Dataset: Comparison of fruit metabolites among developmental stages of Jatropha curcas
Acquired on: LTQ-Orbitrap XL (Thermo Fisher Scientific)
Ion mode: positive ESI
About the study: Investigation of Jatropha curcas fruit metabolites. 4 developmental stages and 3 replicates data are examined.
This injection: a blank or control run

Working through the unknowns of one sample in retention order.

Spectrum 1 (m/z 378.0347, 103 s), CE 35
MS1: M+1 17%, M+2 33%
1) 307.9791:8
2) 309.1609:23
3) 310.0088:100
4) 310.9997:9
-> Reads as inorganic or metal-containing ion. This scan alone may not settle the call.

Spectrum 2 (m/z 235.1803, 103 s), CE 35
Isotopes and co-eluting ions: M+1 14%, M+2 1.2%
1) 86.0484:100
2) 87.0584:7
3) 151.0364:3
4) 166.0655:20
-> Tentative composition C14H23N2O+.

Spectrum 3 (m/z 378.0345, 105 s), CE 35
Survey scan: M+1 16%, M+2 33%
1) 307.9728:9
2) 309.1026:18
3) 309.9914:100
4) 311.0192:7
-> Reads as inorganic or metal-containing ion. This scan alone may not settle the call.

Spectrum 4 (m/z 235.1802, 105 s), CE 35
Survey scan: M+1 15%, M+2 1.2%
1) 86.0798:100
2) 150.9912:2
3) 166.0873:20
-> Tentative composition C14H23N2O+. This scan alone may not settle the call. Some main peaks are unassigned, so the spectrum may be mixed.

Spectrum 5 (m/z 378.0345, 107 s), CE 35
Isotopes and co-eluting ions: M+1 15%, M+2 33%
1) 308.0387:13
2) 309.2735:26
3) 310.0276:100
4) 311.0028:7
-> Reads as inorganic or metal-containing ion. This scan alone may not settle the call.

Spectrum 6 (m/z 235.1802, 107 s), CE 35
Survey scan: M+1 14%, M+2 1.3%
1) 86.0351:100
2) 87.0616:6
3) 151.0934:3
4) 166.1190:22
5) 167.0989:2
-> Tentative composition C14H23N2O+. This scan alone may not settle the call. Some main peaks are unassigned, so the spectrum may be mixed.

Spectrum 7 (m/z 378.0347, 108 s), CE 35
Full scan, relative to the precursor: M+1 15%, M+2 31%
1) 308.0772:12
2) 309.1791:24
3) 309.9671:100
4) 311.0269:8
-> Reads as inorganic or metal-containing ion. This scan alone may not settle the call.

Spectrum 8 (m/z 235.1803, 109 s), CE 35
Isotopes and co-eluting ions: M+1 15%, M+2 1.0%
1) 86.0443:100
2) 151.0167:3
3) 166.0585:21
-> Tentative composition C14H23N2O+. This scan alone may not settle the call. Some main peaks are unassigned, so the spectrum may be mixed.

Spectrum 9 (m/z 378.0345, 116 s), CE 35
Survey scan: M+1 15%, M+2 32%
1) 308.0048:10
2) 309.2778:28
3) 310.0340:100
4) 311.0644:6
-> Reads as inorganic or metal-containing ion. This scan alone may not settle the call.

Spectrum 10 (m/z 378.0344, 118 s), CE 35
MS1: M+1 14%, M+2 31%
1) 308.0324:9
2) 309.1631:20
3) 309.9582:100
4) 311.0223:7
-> Reads as inorganic or metal-containing ion. This scan alone may not settle the call.

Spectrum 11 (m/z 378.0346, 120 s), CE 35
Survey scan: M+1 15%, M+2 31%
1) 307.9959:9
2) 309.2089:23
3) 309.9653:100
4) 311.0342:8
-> Reads as inorganic or metal-containing ion. This scan alone may not settle the call.

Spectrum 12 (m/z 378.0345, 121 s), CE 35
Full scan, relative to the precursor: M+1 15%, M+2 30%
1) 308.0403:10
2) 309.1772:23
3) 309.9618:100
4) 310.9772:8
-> Reads as inorganic or metal-containing ion. This scan alone may not settle the call.

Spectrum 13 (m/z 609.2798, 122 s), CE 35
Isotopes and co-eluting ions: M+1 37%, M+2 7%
1) 174.1930:4
2) 195.0771:18 [C9H11N2O3+]
3) 196.1241:7
4) 236.1462:10
5) 237.2379:4
6) 355.1460:3
7) 365.2349:11
8) 366.2430:11 [C24H32NO2+]
9) 368.1698:9 [C18H26NO7+]
10) 369.2724:10
11) 397.2131:80
12) 398.2586:100
13) 434.2714:3
14) 435.3658:3
15) 436.2021:13
16) 437.2278:12 [C22H33N2O7+]
17) 448.2496:91 [C28H34NO4+]
18) 449.2346:91 [C28H33O5+]
19) 577.3017:11
20) 578.3119:39
21) 592.2911:5
22) 593.2273:3
-> [M+H]+ of C33H40N2O9; best candidate, uncertain: Reserpine, COC(=O)C1C2CC3c4[nH]c5cc(OC)ccc5c4CCN3CC2CC(OC(=O)c2cc(OC)c(OC)c(OC)c2)C1OC.

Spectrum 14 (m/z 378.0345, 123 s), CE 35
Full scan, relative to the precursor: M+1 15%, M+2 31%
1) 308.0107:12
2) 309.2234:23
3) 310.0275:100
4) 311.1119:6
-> Reads as inorganic or metal-containing ion. This scan alone may not settle the call.

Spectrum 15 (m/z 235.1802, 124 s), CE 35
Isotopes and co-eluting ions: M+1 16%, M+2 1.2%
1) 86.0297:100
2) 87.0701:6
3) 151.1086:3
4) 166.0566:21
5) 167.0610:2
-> Tentative composition C14H23N2O+. Some main peaks are unassigned, so the spectrum may be mixed.

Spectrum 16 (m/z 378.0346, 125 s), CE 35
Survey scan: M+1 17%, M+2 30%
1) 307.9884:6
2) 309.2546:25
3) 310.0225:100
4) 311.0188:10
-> Reads as inorganic or metal-containing ion. This scan alone may not settle the call.

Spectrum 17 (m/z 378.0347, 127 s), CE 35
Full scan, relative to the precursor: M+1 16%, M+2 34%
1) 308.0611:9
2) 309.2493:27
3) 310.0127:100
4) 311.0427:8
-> Reads as inorganic or metal-containing ion. This scan alone may not settle the call.

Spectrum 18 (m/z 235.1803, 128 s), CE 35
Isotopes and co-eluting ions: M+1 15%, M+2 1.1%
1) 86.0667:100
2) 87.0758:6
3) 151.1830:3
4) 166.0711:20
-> Tentative composition C14H23N2O+. Some main peaks are unassigned, so the spectrum may be mixed.

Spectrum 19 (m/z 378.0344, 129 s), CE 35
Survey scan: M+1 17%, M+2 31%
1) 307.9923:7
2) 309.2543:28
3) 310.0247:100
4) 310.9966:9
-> Reads as inorganic or metal-containing ion. This scan alone may not settle the call.

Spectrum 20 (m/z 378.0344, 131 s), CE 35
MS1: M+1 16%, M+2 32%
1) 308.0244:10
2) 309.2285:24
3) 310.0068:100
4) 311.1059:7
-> Reads as inorganic or metal-containing ion. This scan alone may not settle the call.

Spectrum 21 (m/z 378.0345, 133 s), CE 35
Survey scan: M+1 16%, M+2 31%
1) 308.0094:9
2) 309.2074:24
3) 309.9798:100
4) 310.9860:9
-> Reads as inorganic or metal-containing ion.

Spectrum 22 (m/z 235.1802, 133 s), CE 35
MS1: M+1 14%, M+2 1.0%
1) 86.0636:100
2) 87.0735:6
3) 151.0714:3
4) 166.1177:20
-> Tentative composition C14H23N2O+. Some main peaks are unassigned, so the spectrum may be mixed.
